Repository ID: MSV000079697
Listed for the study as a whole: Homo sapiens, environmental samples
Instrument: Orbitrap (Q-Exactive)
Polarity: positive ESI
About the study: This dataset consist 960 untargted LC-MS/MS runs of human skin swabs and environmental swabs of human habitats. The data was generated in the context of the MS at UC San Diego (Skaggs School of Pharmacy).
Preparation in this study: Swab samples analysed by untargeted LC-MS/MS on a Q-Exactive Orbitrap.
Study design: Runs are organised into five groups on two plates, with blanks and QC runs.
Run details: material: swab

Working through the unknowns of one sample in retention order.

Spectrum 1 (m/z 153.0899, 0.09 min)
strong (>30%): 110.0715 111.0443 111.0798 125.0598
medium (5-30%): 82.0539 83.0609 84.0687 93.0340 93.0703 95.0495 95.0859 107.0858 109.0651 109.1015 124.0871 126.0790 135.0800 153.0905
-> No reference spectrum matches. Formula: undetermined. Mass differences fit C2H4 to 125.0598, C2H2O to 111.0798, C3H6 to 111.0443. By mass alone: 125.0598 C7H9O2+, 124.0871 C6H10N3+, 111.0443 C6H7O2+, 110.0715 C5H8N3+, 109.1015 C8H13+, 109.0651 C7H9O+, 107.0858 C8H11+, 95.0859 C7H11+, 95.0495 C6H7O+, 93.0703 C7H9+, 93.0340 C6H5O+, 83.0609 C4H7N2+. Possible markers: 110.0715 (histidine immonium).

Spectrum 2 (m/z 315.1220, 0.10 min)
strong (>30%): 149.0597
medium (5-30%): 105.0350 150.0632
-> Likely Diethylene glycol dibenzoate, O=C(OCCOCCOC(=O)c1ccccc1)c1ccccc1 or a close isomer (C18H18O5, [M+H]+).
Fragment ions: 149.0597 C9H9O2+
Structure candidates for C18H18O5 [M+H]+, most likely first: 42% Diethylene glycol dibenzoate, O=C(OCCOCCOC(=O)c1ccccc1)c1ccccc1; 58% other

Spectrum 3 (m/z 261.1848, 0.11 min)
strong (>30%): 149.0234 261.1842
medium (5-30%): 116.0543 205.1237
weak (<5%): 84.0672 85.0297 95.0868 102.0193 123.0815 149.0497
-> Ion formula probably C17H25O2+. This scan alone may not settle the call.

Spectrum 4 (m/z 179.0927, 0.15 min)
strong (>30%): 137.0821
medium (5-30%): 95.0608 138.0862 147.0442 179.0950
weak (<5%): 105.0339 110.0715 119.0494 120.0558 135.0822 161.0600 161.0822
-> Ion formula probably C8H11N4O+.
Fragment ions: 95.0608 C5H7N2+ (C3H4N2O lost); 120.0558 C6H6N3+ (C2H5NO lost); 137.0821 C6H9N4+ (C2H2O lost); 179.0950 C8H11N4O+ (precursor)

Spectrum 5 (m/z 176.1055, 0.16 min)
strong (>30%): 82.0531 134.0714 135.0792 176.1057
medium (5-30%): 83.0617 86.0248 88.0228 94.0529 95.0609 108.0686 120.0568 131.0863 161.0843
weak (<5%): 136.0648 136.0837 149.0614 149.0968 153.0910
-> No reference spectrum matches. Formula: undetermined. By mass alone: 134.0714 C7H8N3+.

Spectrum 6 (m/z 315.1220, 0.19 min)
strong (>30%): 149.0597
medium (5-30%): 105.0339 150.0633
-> Likely Diethylene glycol dibenzoate, O=C(OCCOCCOC(=O)c1ccccc1)c1ccccc1 or a close isomer (C18H18O5, [M+H]+).
Fragment ions: 105.0339 C7H5O+; 149.0597 C9H9O2+
Structure candidates for C18H18O5 [M+H]+, most likely first: 42% Diethylene glycol dibenzoate, O=C(OCCOCCOC(=O)c1ccccc1)c1ccccc1; 58% other

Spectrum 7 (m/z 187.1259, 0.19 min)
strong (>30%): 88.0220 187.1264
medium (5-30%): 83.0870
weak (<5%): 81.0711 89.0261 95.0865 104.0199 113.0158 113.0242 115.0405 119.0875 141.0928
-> Tentatively 3-cyclohexyl-1,1-dimethylthiourea, CN(C)C(=S)NC1CCCCC1 (C9H18N2S, [M+H]+).
Fragment ions: 88.0220 C3H6NS+ (C6H13N lost); 187.1264 C9H19N2S+ (precursor)
Structure candidates for C9H18N2S [M+H]+, most likely first: 64% 3-cyclohexyl-1,1-dimethylthiourea, CN(C)C(=S)NC1CCCCC1; 36% other

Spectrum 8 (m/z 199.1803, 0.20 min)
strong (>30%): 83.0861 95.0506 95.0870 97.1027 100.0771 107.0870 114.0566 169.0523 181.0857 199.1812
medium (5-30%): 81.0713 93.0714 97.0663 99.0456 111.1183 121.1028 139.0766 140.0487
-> Ion formula probably C11H23N2O+. This ion alone may not settle the call.

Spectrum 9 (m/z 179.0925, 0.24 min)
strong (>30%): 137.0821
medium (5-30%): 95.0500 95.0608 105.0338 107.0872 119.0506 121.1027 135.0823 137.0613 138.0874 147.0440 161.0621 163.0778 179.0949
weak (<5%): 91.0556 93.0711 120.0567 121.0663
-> Ion formula probably C8H11N4O+. This scan alone may not settle the call.
Fragment ions: 95.0500 C6H7O+ (C2H4N4 lost); 95.0608 C5H7N2+ (C3H4N2O lost); 137.0821 C6H9N4+ (C2H2O lost); 179.0949 C8H11N4O+ (precursor)

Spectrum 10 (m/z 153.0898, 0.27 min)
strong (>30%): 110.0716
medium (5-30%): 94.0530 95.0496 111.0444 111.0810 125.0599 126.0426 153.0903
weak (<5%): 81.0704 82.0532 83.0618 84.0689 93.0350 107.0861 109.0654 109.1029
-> C9H13O2+; most likely C9H12O2 as [M+H]+. No structure assigned.

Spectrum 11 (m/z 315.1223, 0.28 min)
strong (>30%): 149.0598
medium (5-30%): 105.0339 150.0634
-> Likely Diethylene glycol dibenzoate, O=C(OCCOCCOC(=O)c1ccccc1)c1ccccc1 or a close isomer (C18H18O5, [M+H]+).
Fragment ions: 105.0339 C7H5O+; 149.0598 C9H9O2+
Structure candidates for C18H18O5 [M+H]+, most likely first: 42% Diethylene glycol dibenzoate, O=C(OCCOCCOC(=O)c1ccccc1)c1ccccc1; 58% other

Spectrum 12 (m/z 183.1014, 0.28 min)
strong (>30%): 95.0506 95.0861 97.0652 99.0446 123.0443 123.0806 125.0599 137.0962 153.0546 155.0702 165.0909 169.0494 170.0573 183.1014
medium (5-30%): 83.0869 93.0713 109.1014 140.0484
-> C10H15O3+; most likely C10H14O3 as [M+H]+. No structure assigned.
Fragment ions: 95.0861 C7H11+ (C3H4O3 lost); 97.0652 C6H9O+ (C4H6O2 lost); 99.0446 C5H7O2+ (C5H8O lost); 109.1014 C8H13+ (C2H2O3 lost); 123.0443 C7H7O2+ (C3H8O lost); 125.0599 C7H9O2+ (C3H6O lost); 137.0962 C9H13O+ (CH2O2 lost); 153.0546 C8H9O3+ (C2H6 lost); 155.0702 C8H11O3+ (C2H4 lost); 165.0909 C10H13O2+ (H2O lost); 183.1014 C10H15O3+ (precursor)

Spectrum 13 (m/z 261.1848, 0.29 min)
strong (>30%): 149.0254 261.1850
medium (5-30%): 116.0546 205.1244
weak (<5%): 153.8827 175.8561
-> Ion formula probably C17H25O2+. This scan alone may not settle the call.

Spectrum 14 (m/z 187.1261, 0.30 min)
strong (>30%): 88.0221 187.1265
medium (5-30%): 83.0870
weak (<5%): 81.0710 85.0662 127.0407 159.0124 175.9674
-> Likely 3-cyclohexyl-1,1-dimethylthiourea, CN(C)C(=S)NC1CCCCC1 (C9H18N2S, [M+H]+). This scan alone may not settle the call.
Fragment ions: 81.0710 C6H9+; 88.0221 C3H6NS+ (C6H13N lost); 187.1265 C9H19N2S+ (precursor)
Structure candidates for C9H18N2S [M+H]+, most likely first: 73% 3-cyclohexyl-1,1-dimethylthiourea, CN(C)C(=S)NC1CCCCC1; 27% other

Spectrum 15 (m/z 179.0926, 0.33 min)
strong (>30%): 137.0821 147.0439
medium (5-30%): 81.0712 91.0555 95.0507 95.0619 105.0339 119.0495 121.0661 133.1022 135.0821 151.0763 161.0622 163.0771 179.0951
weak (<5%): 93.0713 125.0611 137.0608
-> Ion formula probably C8H11N4O+. This scan alone may not settle the call.
Fragment ions: 137.0821 C6H9N4+ (C2H2O lost); 147.0439 C7H5N3O+•; 179.0951 C8H11N4O+ (precursor)

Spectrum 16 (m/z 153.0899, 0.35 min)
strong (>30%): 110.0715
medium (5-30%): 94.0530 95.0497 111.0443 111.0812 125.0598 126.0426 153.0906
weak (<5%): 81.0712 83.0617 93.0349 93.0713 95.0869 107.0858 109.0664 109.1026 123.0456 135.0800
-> C9H13O2+; most likely C9H12O2 as [M+H]+. No structure assigned.

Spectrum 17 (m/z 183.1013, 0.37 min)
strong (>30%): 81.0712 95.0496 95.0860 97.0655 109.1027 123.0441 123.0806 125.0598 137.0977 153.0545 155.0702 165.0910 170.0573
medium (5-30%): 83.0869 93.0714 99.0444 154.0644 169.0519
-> C10H15O3+; most likely C10H14O3 as [M+H]+. No structure assigned.
Fragment ions: 95.0496 C6H7O+ (C4H8O2 lost); 95.0860 C7H11+ (C3H4O3 lost); 97.0655 C6H9O+ (C4H6O2 lost); 99.0444 C5H7O2+ (C5H8O lost); 123.0441 C7H7O2+ (C3H8O lost); 125.0598 C7H9O2+ (C3H6O lost); 153.0545 C8H9O3+ (C2H6 lost); 155.0702 C8H11O3+ (C2H4 lost); 165.0910 C10H13O2+ (H2O lost)

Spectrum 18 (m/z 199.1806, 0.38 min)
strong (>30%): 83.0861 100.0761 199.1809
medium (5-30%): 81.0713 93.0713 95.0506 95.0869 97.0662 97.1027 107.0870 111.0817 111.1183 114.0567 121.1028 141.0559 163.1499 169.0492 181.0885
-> Ion formula probably C11H23N2O+. This ion alone may not settle the call.

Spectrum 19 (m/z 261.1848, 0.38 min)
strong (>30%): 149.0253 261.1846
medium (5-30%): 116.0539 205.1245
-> Ion formula probably C17H25O2+. This scan alone may not settle the call.

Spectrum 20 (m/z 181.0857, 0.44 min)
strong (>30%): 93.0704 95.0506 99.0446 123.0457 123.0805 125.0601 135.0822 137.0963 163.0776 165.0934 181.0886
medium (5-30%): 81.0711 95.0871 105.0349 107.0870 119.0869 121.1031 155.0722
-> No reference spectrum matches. Formula: undetermined. Mass differences fit CO2 to 137.0963. By mass alone: 137.0963 C9H13O+, 125.0601 C7H9O2+, 99.0446 C5H7O2+, 93.0704 C7H9+.

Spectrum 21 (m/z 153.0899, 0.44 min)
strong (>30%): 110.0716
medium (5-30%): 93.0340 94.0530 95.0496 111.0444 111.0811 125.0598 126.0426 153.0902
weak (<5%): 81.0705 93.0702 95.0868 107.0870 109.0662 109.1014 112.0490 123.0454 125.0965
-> C9H13O2+; most likely C9H12O2 as [M+H]+. No structure assigned.

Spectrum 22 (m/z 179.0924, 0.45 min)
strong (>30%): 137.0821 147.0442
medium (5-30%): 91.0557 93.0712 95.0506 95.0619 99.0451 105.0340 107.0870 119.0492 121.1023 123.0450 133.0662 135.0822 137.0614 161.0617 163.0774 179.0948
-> Ion formula probably C8H11N4O+. This scan alone may not settle the call.

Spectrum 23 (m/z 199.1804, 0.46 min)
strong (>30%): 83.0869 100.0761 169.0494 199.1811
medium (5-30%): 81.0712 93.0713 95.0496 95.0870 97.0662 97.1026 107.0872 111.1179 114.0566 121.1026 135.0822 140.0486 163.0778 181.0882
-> Ion formula probably C11H23N2O+. This ion alone may not settle the call.

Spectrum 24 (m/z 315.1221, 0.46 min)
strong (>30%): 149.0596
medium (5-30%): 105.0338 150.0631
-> Likely Diethylene glycol dibenzoate, O=C(OCCOCCOC(=O)c1ccccc1)c1ccccc1 or a close isomer (C18H18O5, [M+H]+).
Fragment ions: 105.0338 C7H5O+; 149.0596 C9H9O2+
Structure candidates for C18H18O5 [M+H]+, most likely first: 42% Diethylene glycol dibenzoate, O=C(OCCOCCOC(=O)c1ccccc1)c1ccccc1; 58% other

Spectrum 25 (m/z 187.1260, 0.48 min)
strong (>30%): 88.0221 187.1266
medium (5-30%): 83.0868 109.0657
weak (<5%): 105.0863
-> C9H19N2S+; most likely C9H18N2S as [M+H]+. No structure assigned.
Fragment ions: 88.0221 C3H6NS+ (C6H13N lost); 187.1266 C9H19N2S+ (precursor)
Structure candidates for C9H18N2S [M+H]+, most likely first: 4% N,4-diethyl-4-methyl-1,3-thiazinan-2-imine, CCN=C1NC(C)(CC)CCS1; 4% 3-cyclohexyl-1,1-dimethylthiourea, CN(C)C(=S)NC1CCCCC1; 3% CSCC(N)=NC1CCCCC1 (in silico); 89% other
